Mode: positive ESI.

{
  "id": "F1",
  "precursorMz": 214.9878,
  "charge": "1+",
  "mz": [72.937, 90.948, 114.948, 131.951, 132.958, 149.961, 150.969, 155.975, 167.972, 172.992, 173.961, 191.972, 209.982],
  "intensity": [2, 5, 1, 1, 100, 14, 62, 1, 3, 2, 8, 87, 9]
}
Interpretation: Likely inorganic or metal-containing ion. Estimated probability 0.80. RT 0.9 min.

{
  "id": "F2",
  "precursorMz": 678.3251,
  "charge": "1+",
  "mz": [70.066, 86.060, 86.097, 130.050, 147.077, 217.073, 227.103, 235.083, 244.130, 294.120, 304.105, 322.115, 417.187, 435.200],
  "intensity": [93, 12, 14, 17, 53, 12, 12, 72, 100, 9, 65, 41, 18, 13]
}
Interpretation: Ion formula probably C29H44N9O10+. Likely class: Polypeptides. Estimated probability 0.85. RT 1.2 min.
Annotated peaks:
70.066 C4H8N+
86.060 C4H8NO+
86.097 C5H12N+
130.050 C5H8NO3+
147.077 C5H11N2O3+
217.073 C10H9N4O2+
235.083 C10H11N4O3+
244.130 C10H18N3O4+

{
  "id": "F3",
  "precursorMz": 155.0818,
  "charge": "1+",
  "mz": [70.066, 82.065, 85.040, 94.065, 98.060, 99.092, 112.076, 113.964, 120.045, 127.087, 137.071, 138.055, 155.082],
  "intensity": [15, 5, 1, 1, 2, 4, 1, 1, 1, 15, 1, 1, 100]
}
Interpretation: [M+H]+ of C7H10N2O2; probably Cyclo-prolylglycine, O=C1NCC(=O)N2CCCC12 or a near isomer. Likely class: Carboxylic acids and derivatives. Estimated probability 0.82. RT 1.2 min.
Possible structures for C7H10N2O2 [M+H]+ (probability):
Cyclo-prolylglycine, O=C1NCC(=O)N2CCCC12, p=0.82
other, p=0.18
Annotated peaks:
70.066 C4H8N+
82.065 C5H8N+
98.060 C5H8NO+
99.092 C5H11N2+
127.087 C6H11N2O+
137.071 C7H9N2O+
155.082 precursor

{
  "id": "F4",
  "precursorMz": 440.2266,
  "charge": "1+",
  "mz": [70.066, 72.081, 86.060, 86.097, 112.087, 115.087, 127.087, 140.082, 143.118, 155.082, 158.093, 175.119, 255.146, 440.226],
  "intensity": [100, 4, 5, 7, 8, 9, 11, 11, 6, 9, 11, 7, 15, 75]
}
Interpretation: Ion C18H30N7O6+, likely [M+H]+ of C18H29N7O6; structure open. Likely class: Polypeptides. Estimated probability 0.90. RT 1.2 min.
Possible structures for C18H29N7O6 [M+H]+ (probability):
N=C(N)NCCCC(NC(=O)C1CCCN1C(=O)CNC(=O)C1CCC(=O)N1)C(=O)O (in silico), p=0.16
other, p=0.84
Annotated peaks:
70.066 C4H8N+
72.081 C4H10N+
86.060 C4H8NO+
86.097 C5H12N+
112.087 C5H10N3+
115.087 C5H11N2O+
127.087 C6H11N2O+
140.082 C6H10N3O+
143.118 C7H15N2O+
155.082 C7H11N2O2+
158.093 C6H12N3O2+
175.119 C6H15N4O2+
255.146 C11H19N4O3+
440.226 precursor

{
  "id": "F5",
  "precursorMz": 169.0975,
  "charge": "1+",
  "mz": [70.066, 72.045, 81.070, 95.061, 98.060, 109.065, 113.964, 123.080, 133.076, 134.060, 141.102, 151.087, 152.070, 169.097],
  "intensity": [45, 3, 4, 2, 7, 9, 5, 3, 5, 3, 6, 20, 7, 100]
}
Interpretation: [M+H]+ of C8H12N2O2; best candidate, uncertain: Cyclo(-Ala-Pro), CC1N=C(O)C2CCCN2C1=O. Estimated probability 0.53. RT 1.3 min.
Possible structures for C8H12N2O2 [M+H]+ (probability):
Cyclo(-Ala-Pro), CC1N=C(O)C2CCCN2C1=O, p=0.53
N-ethenyl-N-[2-[ethenyl(formyl)amino]ethyl]formamide, C=CN(C=O)CCN(C=C)C=O, p=0.03
3-[2-[[(Z)-3-oxoprop-1-enyl]amino]ethylamino]prop-2-enal, O=CC=CNCCNC=CC=O, p=0.03
other, p=0.41
Annotated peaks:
70.066 C4H8N+
72.045 C3H6NO+
81.070 C6H9+
95.061 C5H7N2+
98.060 C5H8NO+
109.065 C7H9O+
133.076 C8H9N2+
134.060 C8H8NO+
141.102 C7H13N2O+
151.087 C8H11N2O+
152.070 C8H10NO2+
169.097 precursor

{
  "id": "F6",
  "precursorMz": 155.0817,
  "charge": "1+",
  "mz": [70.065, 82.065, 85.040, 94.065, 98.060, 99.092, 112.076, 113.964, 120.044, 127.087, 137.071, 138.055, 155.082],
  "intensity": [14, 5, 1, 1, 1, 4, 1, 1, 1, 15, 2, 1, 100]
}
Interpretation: [M+H]+ of C7H10N2O2; probably Cyclo-prolylglycine, O=C1NCC(=O)N2CCCC12 or a near isomer. Likely class: Carboxylic acids and derivatives. Estimated probability 0.82. RT 1.3 min.
Possible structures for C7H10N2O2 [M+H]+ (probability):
Cyclo-prolylglycine, O=C1NCC(=O)N2CCCC12, p=0.82
other, p=0.18
Annotated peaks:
70.065 C4H8N+
82.065 C5H8N+
98.060 C5H8NO+
99.092 C5H11N2+
112.076 C6H10NO+
120.044 C7H6NO+
127.087 C6H11N2O+
137.071 C7H9N2O+
138.055 C7H8NO2+
155.082 precursor

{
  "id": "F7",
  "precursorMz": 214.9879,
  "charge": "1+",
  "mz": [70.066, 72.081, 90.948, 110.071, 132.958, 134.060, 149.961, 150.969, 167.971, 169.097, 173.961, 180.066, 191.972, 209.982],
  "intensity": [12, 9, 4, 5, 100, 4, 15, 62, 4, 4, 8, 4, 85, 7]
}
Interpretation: Likely inorganic or metal-containing ion. Estimated probability 0.80. RT 1.4 min.

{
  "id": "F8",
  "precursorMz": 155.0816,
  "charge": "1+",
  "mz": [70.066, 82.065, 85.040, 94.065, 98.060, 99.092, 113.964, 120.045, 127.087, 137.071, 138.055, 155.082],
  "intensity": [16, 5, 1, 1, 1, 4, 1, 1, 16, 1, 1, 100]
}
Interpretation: [M+H]+ of C7H10N2O2; probably Cyclo-prolylglycine, O=C1NCC(=O)N2CCCC12 or a near isomer. Likely class: Carboxylic acids and derivatives. Estimated probability 0.82. RT 1.4 min.
Possible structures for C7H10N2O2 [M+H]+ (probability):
Cyclo-prolylglycine, O=C1NCC(=O)N2CCCC12, p=0.82
other, p=0.18
Annotated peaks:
70.066 C4H8N+
82.065 C5H8N+
98.060 C5H8NO+
99.092 C5H11N2+
127.087 C6H11N2O+
137.071 C7H9N2O+
155.082 precursor

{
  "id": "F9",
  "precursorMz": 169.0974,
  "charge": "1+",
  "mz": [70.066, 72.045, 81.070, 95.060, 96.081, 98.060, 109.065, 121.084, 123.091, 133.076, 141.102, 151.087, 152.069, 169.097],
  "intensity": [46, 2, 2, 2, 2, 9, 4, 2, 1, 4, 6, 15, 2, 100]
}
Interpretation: [M+H]+ of C8H12N2O2; best candidate, uncertain: Cyclo(-Ala-Pro), CC1N=C(O)C2CCCN2C1=O. Likely class: Carboxylic acids and derivatives. Estimated probability 0.70. RT 1.4 min.
Possible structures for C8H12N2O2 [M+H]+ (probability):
Cyclo(-Ala-Pro), CC1N=C(O)C2CCCN2C1=O, p=0.70
other, p=0.30
Annotated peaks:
70.066 C4H8N+
72.045 C3H6NO+
81.070 C6H9+
96.081 C6H10N+
98.060 C5H8NO+
109.065 C7H9O+
133.076 C8H9N2+
141.102 C7H13N2O+
151.087 C8H11N2O+
169.097 precursor

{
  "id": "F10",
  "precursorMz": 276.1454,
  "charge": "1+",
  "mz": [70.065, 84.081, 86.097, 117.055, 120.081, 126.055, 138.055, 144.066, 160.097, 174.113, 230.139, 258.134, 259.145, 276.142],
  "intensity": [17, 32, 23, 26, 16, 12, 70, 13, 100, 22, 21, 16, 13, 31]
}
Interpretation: Ion formula probably C12H22NO6+. A better scan would help confirm this. Estimated probability 0.73. RT 1.5 min.
Annotated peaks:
70.065 C4H8N+
84.081 C5H10N+
86.097 C5H12N+
117.055 C5H9O3+
120.081 C8H10N+
126.055 C6H8NO2+
138.055 C7H8NO2+
144.066 C6H10NO3+
160.097 C7H14NO3+
174.113 C8H16NO3+
230.139 C11H20NO4+
258.134 C12H20NO5+
276.142 precursor

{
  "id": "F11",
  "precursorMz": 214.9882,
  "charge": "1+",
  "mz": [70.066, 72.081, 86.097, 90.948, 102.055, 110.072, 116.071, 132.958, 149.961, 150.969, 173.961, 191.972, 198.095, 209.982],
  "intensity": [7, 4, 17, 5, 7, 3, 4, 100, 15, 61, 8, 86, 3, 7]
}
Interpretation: Likely inorganic or metal-containing ion. Estimated probability 0.80. RT 1.6 min.

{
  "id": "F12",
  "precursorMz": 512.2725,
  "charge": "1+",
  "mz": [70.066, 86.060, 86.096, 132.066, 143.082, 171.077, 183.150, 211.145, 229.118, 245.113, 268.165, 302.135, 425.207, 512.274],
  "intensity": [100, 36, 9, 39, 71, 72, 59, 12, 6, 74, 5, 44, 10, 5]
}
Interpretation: Ion formula probably C23H38N5O8+. Estimated probability 0.51. RT 1.6 min.
Annotated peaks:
70.066 C4H8N+
86.060 C4H8NO+
86.096 C5H12N+
132.066 C5H10NO3+
143.082 C6H11N2O2+
171.077 C7H11N2O3+
183.150 C10H19N2O+
211.145 C11H19N2O2+
229.118 C10H17N2O4+
245.113 C10H17N2O5+
268.165 C13H22N3O3+
302.135 C12H20N3O6+
512.274 precursor

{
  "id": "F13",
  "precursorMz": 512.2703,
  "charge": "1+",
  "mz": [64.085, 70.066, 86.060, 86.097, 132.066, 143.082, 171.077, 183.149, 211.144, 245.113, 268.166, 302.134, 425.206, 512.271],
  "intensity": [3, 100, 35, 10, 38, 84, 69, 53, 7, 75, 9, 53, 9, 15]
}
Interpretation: Ion formula probably C23H38N5O8+. Estimated probability 0.51. RT 1.6 min.
Annotated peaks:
70.066 C4H8N+
86.060 C4H8NO+
86.097 C5H12N+
132.066 C5H10NO3+
143.082 C6H11N2O2+
171.077 C7H11N2O3+
183.149 C10H19N2O+
211.144 C11H19N2O2+
245.113 C10H17N2O5+
268.166 C13H22N3O3+
302.134 C12H20N3O6+
512.271 precursor

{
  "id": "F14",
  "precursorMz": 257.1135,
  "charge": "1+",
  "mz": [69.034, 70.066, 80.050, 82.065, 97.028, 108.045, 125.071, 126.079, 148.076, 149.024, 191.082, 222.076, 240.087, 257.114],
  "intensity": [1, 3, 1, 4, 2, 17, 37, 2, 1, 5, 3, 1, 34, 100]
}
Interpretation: [M+H]+ of C11H16N2O5; best candidate, uncertain: 1-(beta-Ribofuranosyl)-1,4-dihydronicotinamide, NC(=O)C1=CN(C2OC(CO)C(O)C2O)C=CC1. Estimated probability 0.57. RT 1.6 min.
Possible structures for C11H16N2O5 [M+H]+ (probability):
1-(beta-Ribofuranosyl)-1,4-dihydronicotinamide, NC(=O)C1=CN(C2OC(CO)C(O)C2O)C=CC1, p=0.57
NC(=O)C1=CN(C2(O)COC(CO)C2O)C=CC1, p=0.03
other, p=0.40
Annotated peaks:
70.066 C4H8N+
82.065 C5H8N+
97.028 C5H5O2+
108.045 C6H6NO+
125.071 C6H9N2O+
149.024 C8H5O3+
191.082 C10H11N2O2+
240.087 C11H14NO5+
257.114 precursor

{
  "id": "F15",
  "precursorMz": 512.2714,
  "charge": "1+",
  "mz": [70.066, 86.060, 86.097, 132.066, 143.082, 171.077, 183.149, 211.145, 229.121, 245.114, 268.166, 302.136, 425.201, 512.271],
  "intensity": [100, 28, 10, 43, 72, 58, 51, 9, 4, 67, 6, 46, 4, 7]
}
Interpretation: Ion formula probably C23H38N5O8+. Estimated probability 0.51. RT 1.6 min.
Annotated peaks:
70.066 C4H8N+
86.060 C4H8NO+
86.097 C5H12N+
132.066 C5H10NO3+
143.082 C6H11N2O2+
171.077 C7H11N2O3+
183.149 C10H19N2O+
211.145 C11H19N2O2+
245.114 C10H17N2O5+
268.166 C13H22N3O3+
302.136 C12H20N3O6+
512.271 precursor

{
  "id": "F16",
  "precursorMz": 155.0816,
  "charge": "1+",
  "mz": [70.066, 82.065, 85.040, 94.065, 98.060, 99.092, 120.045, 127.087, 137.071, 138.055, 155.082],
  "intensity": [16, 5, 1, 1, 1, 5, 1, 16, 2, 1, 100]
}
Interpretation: [M+H]+ of C7H10N2O2; probably Cyclo-prolylglycine, O=C1NCC(=O)N2CCCC12 or a near isomer. Likely class: Carboxylic acids and derivatives. Estimated probability 0.82. RT 1.6 min.
Possible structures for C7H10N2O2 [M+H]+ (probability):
Cyclo-prolylglycine, O=C1NCC(=O)N2CCCC12, p=0.82
other, p=0.18
Annotated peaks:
70.066 C4H8N+
82.065 C5H8N+
98.060 C5H8NO+
99.092 C5H11N2+
120.045 C7H6NO+
127.087 C6H11N2O+
137.071 C7H9N2O+
155.082 precursor

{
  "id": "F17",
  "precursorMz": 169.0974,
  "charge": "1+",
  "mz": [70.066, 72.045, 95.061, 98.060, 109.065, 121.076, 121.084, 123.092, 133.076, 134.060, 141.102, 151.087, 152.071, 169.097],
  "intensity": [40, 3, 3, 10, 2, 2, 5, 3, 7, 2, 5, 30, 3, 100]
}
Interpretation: [M+H]+ of C8H12N2O2; best candidate, uncertain: Cyclo(-Ala-Pro), CC1N=C(O)C2CCCN2C1=O. Estimated probability 0.54. RT 1.6 min.
Possible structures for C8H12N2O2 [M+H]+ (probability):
Cyclo(-Ala-Pro), CC1N=C(O)C2CCCN2C1=O, p=0.54
N-ethenyl-N-[2-[ethenyl(formyl)amino]ethyl]formamide, C=CN(C=O)CCN(C=C)C=O, p=0.03
3-[2-[[(Z)-3-oxoprop-1-enyl]amino]ethylamino]prop-2-enal, O=CC=CNCCNC=CC=O, p=0.03
other, p=0.40
Annotated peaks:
70.066 C4H8N+
72.045 C3H6NO+
95.061 C5H7N2+
98.060 C5H8NO+
109.065 C7H9O+
121.076 C7H9N2+
123.092 C7H11N2+
133.076 C8H9N2+
134.060 C8H8NO+
141.102 C7H13N2O+
151.087 C8H11N2O+
152.071 C8H10NO2+
169.097 precursor

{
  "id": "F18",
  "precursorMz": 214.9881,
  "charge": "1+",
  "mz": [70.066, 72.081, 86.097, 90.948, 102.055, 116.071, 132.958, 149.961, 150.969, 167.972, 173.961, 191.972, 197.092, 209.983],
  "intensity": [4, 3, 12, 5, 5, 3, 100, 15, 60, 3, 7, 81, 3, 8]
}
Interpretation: Likely inorganic or metal-containing ion. Estimated probability 0.80. RT 1.6 min.

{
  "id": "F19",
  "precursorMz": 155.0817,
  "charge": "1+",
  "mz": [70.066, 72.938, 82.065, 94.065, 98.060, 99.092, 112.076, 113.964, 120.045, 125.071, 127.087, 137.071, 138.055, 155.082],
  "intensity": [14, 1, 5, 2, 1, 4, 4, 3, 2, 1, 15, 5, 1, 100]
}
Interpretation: [M+H]+ of C7H10N2O2; probably Cyclo-prolylglycine, O=C1NCC(=O)N2CCCC12 or a near isomer. Estimated probability 0.77. RT 1.7 min.
Possible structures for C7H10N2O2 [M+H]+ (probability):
Cyclo-prolylglycine, O=C1NCC(=O)N2CCCC12, p=0.77
other, p=0.23
Annotated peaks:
70.066 C4H8N+
82.065 C5H8N+
94.065 C6H8N+
98.060 C5H8NO+
99.092 C5H11N2+
112.076 C6H10NO+
120.045 C7H6NO+
125.071 C6H9N2O+
127.087 C6H11N2O+
137.071 C7H9N2O+
138.055 C7H8NO2+
155.082 precursor

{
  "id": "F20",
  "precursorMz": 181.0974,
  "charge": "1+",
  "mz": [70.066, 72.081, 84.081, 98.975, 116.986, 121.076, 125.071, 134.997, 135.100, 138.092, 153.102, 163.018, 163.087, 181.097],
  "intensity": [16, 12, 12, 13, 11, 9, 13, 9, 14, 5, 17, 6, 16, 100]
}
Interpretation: Ion formula C9H13N2O2+; adduct and structure open. A better scan would help confirm this. Estimated probability 0.96. RT 1.7 min.
Annotated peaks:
70.066 C4H8N+
72.081 C4H10N+
84.081 C5H10N+
121.076 C7H9N2+
125.071 C6H9N2O+
138.092 C8H12NO+
153.102 C8H13N2O+
163.087 C9H11N2O+
181.097 precursor

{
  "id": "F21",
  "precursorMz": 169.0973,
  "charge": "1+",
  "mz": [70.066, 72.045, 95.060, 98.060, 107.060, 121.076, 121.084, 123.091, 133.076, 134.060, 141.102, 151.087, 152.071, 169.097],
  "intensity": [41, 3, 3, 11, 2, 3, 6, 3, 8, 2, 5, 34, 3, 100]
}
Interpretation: [M+H]+ of C8H12N2O2; best candidate, uncertain: Cyclo(-Ala-Pro), CC1N=C(O)C2CCCN2C1=O. Estimated probability 0.54. RT 1.7 min.
Possible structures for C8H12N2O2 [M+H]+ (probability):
Cyclo(-Ala-Pro), CC1N=C(O)C2CCCN2C1=O, p=0.54
N-ethenyl-N-[2-[ethenyl(formyl)amino]ethyl]formamide, C=CN(C=O)CCN(C=C)C=O, p=0.03
3-[2-[[(Z)-3-oxoprop-1-enyl]amino]ethylamino]prop-2-enal, O=CC=CNCCNC=CC=O, p=0.03
other, p=0.40
Annotated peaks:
70.066 C4H8N+
72.045 C3H6NO+
95.060 C5H7N2+
98.060 C5H8NO+
107.060 C6H7N2+
121.076 C7H9N2+
123.091 C7H11N2+
133.076 C8H9N2+
134.060 C8H8NO+
141.102 C7H13N2O+
151.087 C8H11N2O+
152.071 C8H10NO2+
169.097 precursor

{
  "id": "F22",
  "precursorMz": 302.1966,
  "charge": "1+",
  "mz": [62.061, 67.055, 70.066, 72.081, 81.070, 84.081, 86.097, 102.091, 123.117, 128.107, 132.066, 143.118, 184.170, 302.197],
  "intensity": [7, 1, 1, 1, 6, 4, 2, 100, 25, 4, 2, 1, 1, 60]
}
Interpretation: [M+H]+ of C15H27NO5; best candidate, uncertain: CC1(C)CC(OC(=O)CCC(=O)O)CC(C)(C)N1CCO. Estimated probability 0.51. RT 1.7 min.
Possible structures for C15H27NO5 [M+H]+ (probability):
CC1(C)CC(OC(=O)CCC(=O)O)CC(C)(C)N1CCO, p=0.51
CC1(C)CC(O)CC(C)(C)N1CCOC(=O)CCC(=O)O, p=0.05
CCON1C(C)(C)CC(OC(=O)CCC(=O)O)CC1(C)C, p=0.04
CC(O)N1C(C)(C)CC(OC(=O)CCC(=O)O)CC1(C)C, p=0.03
other, p=0.37
Annotated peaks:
62.061 C2H8NO+
81.070 C6H9+
84.081 C5H10N+
102.091 C5H12NO+
123.117 C9H15+
128.107 C7H14NO+
302.197 precursor

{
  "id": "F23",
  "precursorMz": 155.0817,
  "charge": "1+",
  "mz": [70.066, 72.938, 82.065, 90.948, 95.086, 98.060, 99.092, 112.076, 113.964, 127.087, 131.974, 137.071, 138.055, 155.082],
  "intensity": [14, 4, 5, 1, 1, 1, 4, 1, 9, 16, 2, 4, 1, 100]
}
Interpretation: Tentatively Cyclo-prolylglycine, O=C1NCC(=O)N2CCCC12 or a related isomer (C7H10N2O2, [M+H]+). Likely class: Carboxylic acids and derivatives. Estimated probability 0.68. RT 1.8 min.
Possible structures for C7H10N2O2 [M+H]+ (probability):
Cyclo-prolylglycine, O=C1NCC(=O)N2CCCC12, p=0.68
other, p=0.32
Annotated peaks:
70.066 C4H8N+
82.065 C5H8N+
98.060 C5H8NO+
99.092 C5H11N2+
112.076 C6H10NO+
127.087 C6H11N2O+
137.071 C7H9N2O+
138.055 C7H8NO2+
155.082 precursor

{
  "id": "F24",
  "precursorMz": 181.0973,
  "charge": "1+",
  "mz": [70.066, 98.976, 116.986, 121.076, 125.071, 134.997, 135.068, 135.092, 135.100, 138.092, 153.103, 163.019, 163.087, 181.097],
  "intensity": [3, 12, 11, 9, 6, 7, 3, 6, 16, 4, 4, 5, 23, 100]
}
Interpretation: Ion formula probably C9H13N2O2+. Estimated probability 0.69. RT 1.8 min.
Annotated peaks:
70.066 C4H8N+
121.076 C7H9N2+
125.071 C6H9N2O+
135.068 C8H9NO+•
135.092 C8H11N2+
138.092 C8H12NO+
153.103 C8H13N2O+
163.087 C9H11N2O+
181.097 precursor

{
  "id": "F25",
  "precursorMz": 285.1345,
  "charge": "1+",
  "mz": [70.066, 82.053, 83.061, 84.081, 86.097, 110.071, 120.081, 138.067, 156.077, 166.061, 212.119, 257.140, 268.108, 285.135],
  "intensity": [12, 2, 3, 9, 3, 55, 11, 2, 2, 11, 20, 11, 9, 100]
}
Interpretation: Tentatively CYCLO(-HIS-PHE), O=C1NC(Cc2cnc[nH]2)C(=O)NC1Cc1ccccc1 or a related isomer (C15H16N4O2, [M+H]+). Likely class: Carboxylic acids and derivatives. Estimated probability 0.52. RT 1.8 min.
Possible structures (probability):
CYCLO(-HIS-PHE), O=C1NC(Cc2cnc[nH]2)C(=O)NC1Cc1ccccc1 as [M+H]+, p=0.38
Phe-his, NC(Cc1ccccc1)C(=O)NC(Cc1cnc[nH]1)C(=O)O as [M+H-H2O]+, p=0.05
other, p=0.57
Annotated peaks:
70.066 C4H8N+
83.061 C4H7N2+
84.081 C5H10N+
86.097 C5H12N+
110.071 C5H8N3+
120.081 C8H10N+
166.061 C7H8N3O2+
212.119 C13H14N3+
257.140 C14H17N4O+
268.108 C15H14N3O2+
285.135 precursor

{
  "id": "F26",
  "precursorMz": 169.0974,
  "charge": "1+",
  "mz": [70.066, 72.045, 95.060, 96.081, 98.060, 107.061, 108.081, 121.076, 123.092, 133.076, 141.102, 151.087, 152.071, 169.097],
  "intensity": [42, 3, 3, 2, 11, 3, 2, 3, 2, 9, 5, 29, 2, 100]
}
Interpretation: [M+H]+ of C8H12N2O2; best candidate, uncertain: Cyclo(-Ala-Pro), CC1N=C(O)C2CCCN2C1=O. Estimated probability 0.67. RT 1.8 min.
Possible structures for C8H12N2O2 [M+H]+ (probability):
Cyclo(-Ala-Pro), CC1N=C(O)C2CCCN2C1=O, p=0.67
N-prop-2-enoylpyrrolidine-2-carboxamide, C=CC(=O)NC(=O)C1CCCN1, p=0.04
other, p=0.29
Annotated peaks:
70.066 C4H8N+
72.045 C3H6NO+
95.060 C5H7N2+
98.060 C5H8NO+
107.061 C6H7N2+
108.081 C7H10N+
121.076 C7H9N2+
123.092 C7H11N2+
133.076 C8H9N2+
141.102 C7H13N2O+
151.087 C8H11N2O+
152.071 C8H10NO2+
169.097 precursor

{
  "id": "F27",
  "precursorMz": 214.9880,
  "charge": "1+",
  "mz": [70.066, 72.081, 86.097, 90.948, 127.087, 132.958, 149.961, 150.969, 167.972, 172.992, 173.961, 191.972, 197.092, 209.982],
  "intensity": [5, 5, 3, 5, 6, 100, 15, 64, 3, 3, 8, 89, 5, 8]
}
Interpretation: Likely inorganic or metal-containing ion. Estimated probability 0.80. RT 1.8 min.

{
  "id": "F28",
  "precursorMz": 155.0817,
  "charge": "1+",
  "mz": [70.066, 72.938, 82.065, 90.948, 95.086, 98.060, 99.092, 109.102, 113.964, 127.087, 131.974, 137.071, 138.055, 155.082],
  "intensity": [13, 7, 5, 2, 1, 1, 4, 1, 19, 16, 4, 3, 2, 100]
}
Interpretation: Ion formula C7H11N2O2+; adduct and structure open. Likely class: Carboxylic acids and derivatives. Estimated probability 0.99. RT 1.9 min.
Annotated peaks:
70.066 C4H8N+
82.065 C5H8N+
98.060 C5H8NO+
99.092 C5H11N2+
127.087 C6H11N2O+
137.071 C7H9N2O+
138.055 C7H8NO2+
155.082 precursor

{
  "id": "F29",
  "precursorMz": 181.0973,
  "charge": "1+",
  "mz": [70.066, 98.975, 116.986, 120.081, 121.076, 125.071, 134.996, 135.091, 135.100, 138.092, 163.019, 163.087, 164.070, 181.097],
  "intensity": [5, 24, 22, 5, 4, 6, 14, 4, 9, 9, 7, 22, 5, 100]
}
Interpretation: Ion formula probably C9H13N2O2+. RT 1.9 min.

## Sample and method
Source given for the study: 818|Bacteroides thetaiotaomicron
Mass spectrometer: Q Exactive
Preparation in this study: Anaerobic culture, C18 SPE extraction, methanol-water (1:1); reverse phase C18 LC-MS/MS on Q Exactive, positive electrospray ionization; amitriptyline internal standard.
This injection: time: 72 h; extract: C18 SPE, methanol-water (1:1); method: C18 reverse phase, positive mode, Q Exactive; treatment: Fries extract; medium: PSB
Dataset: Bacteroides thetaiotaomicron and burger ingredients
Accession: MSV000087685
